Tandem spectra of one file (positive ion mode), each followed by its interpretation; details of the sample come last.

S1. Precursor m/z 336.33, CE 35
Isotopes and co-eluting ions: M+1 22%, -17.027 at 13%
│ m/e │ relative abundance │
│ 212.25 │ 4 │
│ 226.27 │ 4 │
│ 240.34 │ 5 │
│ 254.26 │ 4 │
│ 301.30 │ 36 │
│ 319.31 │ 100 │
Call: Tentative composition C22H42NO+. The call may need more than this one scan. RT = 15.0 min

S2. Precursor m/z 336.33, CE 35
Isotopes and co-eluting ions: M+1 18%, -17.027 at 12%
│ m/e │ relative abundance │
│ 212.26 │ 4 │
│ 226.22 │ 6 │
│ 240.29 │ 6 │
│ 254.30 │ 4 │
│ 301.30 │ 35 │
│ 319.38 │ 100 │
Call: Tentative composition C22H42NO+. The call may need more than this one scan. RT = 15.0 min

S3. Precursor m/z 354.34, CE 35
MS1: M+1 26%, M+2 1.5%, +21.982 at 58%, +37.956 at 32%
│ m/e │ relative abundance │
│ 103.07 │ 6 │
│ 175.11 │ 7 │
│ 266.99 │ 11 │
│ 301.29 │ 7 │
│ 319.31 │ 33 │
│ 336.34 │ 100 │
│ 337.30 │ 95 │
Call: Tentative composition C22H44NO2+. The call may need more than this one scan. RT = 15.0 min

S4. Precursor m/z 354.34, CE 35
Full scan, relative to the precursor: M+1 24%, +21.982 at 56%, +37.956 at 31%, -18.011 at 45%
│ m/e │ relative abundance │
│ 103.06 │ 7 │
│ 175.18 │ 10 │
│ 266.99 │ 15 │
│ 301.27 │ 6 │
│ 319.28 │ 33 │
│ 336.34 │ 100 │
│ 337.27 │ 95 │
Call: Tentative composition C22H44NO2+. The call may need more than this one scan. RT = 15.0 min

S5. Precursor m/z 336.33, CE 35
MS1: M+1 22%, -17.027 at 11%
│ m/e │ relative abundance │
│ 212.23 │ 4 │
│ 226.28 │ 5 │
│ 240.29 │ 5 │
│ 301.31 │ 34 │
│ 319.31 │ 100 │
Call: Tentative composition C22H42NO+. The call may need more than this one scan. RT = 15.0 min

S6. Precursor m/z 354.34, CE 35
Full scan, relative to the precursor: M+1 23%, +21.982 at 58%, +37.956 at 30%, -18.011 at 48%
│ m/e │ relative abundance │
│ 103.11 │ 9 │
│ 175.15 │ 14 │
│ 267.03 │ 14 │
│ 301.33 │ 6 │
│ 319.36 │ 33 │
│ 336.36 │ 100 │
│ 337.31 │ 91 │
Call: Tentative composition C22H44NO2+. The call may need more than this one scan. RT = 15.0 min

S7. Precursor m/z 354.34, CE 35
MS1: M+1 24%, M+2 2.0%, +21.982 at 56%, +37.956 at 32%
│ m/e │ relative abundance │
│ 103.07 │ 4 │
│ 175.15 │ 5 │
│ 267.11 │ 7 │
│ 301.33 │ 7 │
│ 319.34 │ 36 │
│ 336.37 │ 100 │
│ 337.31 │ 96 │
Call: Tentative composition C22H44NO2+. The call may need more than this one scan. RT = 15.0 min

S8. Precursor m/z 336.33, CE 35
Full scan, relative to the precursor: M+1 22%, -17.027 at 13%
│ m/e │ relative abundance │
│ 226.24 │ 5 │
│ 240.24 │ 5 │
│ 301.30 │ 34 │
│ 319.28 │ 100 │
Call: Tentative composition C22H42NO+. The call may need more than this one scan. RT = 15.0 min

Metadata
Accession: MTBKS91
